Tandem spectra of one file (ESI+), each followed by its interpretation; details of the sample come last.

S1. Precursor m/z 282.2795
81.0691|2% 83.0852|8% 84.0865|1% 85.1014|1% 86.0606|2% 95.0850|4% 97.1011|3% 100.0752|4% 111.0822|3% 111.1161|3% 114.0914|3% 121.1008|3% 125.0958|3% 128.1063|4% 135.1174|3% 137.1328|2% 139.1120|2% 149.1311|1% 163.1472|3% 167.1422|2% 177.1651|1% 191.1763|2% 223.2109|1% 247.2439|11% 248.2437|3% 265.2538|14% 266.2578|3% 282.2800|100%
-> Fragments: 128.1063 C7H14NO+, 95.0850 C7H11+, 83.0852 C6H11+. Ion formula C18H36NO+; adduct and structure open. Class: Fatty Acyls. Estimated probability 1.00. Observed at 567 s.

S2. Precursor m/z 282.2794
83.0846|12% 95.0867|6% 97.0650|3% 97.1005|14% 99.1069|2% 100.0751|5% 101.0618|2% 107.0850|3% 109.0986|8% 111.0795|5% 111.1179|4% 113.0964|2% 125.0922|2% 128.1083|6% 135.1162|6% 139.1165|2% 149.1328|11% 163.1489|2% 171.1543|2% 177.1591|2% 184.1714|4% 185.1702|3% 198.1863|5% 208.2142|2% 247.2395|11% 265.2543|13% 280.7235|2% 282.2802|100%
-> Fragments: 149.1328 C11H17+, 135.1162 C10H15+, 97.1005 C7H13+, 83.0846 C6H11+. Ion C18H36NO+, likely [M+H]+ of C18H35NO; structure open. Observed at 564 s.

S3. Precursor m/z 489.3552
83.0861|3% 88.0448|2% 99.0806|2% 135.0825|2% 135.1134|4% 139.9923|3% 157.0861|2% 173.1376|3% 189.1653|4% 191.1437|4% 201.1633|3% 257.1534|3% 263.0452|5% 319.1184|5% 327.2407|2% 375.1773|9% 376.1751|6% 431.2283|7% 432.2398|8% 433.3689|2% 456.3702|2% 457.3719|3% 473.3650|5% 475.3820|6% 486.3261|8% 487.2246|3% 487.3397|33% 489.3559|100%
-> Ion formula probably C28H50NaO5+. A better scan would help confirm this. Observed at 562 s.

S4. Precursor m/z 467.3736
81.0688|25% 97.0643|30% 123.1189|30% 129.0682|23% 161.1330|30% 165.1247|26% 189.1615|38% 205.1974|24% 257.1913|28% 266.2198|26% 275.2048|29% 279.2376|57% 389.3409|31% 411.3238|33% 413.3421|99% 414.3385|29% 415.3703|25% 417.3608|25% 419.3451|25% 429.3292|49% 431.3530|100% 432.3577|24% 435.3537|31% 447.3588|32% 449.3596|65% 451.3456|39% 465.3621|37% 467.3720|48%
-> Ion formula probably C28H51O5+. Observed at 570 s.

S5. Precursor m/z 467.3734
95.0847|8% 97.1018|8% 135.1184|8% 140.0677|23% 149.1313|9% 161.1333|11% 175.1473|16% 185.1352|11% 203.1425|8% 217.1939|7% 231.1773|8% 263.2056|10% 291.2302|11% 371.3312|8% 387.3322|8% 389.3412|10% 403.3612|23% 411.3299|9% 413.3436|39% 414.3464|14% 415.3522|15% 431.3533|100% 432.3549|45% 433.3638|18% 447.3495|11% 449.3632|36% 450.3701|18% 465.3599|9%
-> Assigned ions: 449.3632 C28H49O4+, 389.3412 C26H45O2+, 371.3312 C26H43O+, 203.1425 C14H19O+, 175.1473 C13H19+, 161.1333 C12H17+. Ion formula probably C28H51O5+. Observed at 561 s.

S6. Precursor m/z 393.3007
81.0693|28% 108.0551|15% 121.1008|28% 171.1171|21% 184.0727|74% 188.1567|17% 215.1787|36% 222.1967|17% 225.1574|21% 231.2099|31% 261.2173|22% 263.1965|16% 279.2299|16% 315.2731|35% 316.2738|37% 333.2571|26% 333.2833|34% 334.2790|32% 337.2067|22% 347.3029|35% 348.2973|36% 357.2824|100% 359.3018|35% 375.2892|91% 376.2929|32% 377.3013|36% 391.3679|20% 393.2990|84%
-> Precursor loses H2O to 375.2892. Low-mass fragments fit 171.1171 C13H15+, 121.1008 C9H13+, 108.0551 C5H6N3+, 81.0693 C6H9+. Observed at 559 s.

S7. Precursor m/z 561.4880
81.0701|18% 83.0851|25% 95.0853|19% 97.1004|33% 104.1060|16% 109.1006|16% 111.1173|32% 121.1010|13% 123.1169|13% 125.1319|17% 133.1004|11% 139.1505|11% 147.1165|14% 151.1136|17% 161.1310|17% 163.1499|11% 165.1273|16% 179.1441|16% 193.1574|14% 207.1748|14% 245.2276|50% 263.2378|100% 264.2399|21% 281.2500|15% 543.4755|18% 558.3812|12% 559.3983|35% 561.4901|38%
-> Ion formula C36H65O4+; adduct and structure open. Observed at 575 s.

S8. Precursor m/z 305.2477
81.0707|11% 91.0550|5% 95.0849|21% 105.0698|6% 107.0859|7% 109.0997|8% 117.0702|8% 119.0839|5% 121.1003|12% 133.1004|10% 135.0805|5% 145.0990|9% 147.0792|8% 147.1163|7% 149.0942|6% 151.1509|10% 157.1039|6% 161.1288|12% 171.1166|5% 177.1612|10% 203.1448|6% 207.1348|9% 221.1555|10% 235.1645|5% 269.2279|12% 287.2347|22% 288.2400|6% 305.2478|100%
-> Assigned ions: 133.1004 C10H13+, 121.1003 C9H13+, 117.0702 C9H9+, 107.0859 C8H11+, 95.0849 C7H11+, 81.0707 C6H9+. Ion formula C20H33O2+; adduct and structure open. Observed at 571 s.

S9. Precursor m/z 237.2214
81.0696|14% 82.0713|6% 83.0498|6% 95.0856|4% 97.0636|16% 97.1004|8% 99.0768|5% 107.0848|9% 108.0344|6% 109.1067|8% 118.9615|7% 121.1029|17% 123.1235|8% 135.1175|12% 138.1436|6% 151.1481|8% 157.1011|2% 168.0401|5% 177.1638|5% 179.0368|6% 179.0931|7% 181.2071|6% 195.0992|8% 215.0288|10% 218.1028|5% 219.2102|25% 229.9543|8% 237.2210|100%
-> Peaks explained: 219.2102 C16H27+, 81.0696 C6H9+. Ion C16H29O+, likely [M+H]+ of C16H28O; structure open. Observed at 559 s.

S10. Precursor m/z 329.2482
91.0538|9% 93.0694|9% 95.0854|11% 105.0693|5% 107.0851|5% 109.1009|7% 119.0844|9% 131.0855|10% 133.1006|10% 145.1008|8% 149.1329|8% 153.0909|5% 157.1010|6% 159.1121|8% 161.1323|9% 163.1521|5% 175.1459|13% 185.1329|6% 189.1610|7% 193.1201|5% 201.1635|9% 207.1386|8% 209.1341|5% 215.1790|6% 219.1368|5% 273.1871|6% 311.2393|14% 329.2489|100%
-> Ion formula probably C22H33O2+. Estimated probability 0.88. Observed at 566 s.

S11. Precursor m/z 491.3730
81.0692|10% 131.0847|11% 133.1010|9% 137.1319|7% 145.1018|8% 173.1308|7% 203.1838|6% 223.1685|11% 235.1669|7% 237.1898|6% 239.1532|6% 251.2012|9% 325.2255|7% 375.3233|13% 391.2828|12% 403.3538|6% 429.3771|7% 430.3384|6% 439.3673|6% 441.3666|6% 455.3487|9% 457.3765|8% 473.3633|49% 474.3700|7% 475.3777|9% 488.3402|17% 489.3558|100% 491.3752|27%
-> Assigned ions: 473.3633 C30H49O4+, 391.2828 C24H39O4+, 251.2012 C16H27O2+, 223.1685 C14H23O2+, 131.0847 C10H11+, 81.0692 C6H9+. Ion C30H51O5+, likely [M+H]+ of C30H50O5; structure open. Observed at 574 s.

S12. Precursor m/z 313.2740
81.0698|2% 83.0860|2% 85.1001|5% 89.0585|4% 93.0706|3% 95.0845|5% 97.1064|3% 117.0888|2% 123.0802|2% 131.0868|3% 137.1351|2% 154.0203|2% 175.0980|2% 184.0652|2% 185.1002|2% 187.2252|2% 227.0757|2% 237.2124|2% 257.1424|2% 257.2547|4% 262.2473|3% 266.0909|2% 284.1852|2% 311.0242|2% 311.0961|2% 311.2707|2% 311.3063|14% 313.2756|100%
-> Low-mass fragments fit 83.0860 C6H11+, 81.0698 C6H9+. Observed at 560 s.

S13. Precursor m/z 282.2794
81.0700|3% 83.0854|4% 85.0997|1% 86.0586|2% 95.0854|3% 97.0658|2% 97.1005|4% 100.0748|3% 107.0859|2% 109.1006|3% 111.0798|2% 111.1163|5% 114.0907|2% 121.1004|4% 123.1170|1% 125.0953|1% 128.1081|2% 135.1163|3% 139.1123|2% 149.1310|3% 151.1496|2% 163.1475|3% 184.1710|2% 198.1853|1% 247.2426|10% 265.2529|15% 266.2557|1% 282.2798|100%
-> Tentatively the lipid FA 18:1 amide (C18H35NO, [M+H]+). Estimated probability 0.52. Observed at 566 s.

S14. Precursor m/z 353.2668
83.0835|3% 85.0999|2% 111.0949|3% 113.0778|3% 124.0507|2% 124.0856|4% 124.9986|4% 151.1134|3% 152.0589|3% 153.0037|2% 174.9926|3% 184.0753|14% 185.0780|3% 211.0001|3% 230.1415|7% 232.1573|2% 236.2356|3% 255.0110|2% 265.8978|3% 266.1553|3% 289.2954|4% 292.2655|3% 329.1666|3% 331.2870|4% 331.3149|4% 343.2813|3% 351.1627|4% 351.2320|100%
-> Ion formula C19H38NaO4+; adduct and structure open. Another ion of the same compound would help confirm this. Much of the strong signal is not assigned to this ion. Observed at 566 s.

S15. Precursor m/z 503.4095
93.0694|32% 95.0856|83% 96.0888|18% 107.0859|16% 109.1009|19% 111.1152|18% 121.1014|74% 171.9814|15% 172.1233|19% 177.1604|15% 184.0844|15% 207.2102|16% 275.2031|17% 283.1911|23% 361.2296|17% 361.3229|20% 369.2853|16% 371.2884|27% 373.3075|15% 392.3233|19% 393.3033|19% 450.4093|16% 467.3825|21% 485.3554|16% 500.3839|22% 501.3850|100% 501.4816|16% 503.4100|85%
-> Ion formula probably C32H55O4+. Observed at 575 s.

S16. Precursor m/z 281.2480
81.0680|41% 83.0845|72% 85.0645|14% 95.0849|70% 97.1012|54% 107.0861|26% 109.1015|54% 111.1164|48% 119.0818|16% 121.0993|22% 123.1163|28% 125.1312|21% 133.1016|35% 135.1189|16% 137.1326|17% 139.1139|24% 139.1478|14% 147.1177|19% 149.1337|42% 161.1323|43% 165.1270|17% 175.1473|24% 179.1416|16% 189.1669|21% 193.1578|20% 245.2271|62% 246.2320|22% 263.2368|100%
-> Ion C18H33O2+, likely [M+H]+ of C18H32O2; structure open. Class: Fatty Acyls. Estimated probability 0.83. Observed at 574 s.

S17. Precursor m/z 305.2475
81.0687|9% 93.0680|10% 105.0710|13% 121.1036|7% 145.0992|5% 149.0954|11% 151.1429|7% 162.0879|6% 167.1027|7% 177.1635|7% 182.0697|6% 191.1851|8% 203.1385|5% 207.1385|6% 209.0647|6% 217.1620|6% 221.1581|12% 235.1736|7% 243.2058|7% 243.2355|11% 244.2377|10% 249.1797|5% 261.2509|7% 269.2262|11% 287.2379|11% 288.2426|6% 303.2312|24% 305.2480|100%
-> Fragment formulas: 269.2262 C20H29+, 177.1635 C13H21+, 149.0954 C10H13O+. Ion formula C20H33O2+; adduct and structure open. Observed at 574 s.

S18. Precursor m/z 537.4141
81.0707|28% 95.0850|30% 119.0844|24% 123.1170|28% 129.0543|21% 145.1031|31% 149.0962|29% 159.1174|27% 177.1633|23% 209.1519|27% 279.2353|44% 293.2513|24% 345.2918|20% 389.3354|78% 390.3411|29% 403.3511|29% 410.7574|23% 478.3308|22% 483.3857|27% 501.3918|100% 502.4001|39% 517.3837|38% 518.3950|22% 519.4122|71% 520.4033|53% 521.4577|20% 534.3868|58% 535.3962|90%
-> Ion formula probably C32H57O6+. A better scan would help confirm this. Observed at 565 s.

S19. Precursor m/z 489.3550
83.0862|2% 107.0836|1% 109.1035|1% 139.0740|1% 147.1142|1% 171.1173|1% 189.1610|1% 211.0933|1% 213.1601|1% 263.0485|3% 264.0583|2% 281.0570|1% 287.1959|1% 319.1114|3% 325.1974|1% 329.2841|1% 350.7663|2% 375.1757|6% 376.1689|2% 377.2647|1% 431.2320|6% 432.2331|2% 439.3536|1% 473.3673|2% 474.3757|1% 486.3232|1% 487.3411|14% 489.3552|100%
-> Ion formula probably C28H50NaO5+. A better scan would help confirm this. Observed at 560 s.

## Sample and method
Organism: Homo sapiens
Instrument: maXis 4G
Preparation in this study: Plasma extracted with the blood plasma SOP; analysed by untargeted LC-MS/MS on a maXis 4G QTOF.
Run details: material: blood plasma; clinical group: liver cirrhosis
Title: Nobel twin study blood plasma
Accession: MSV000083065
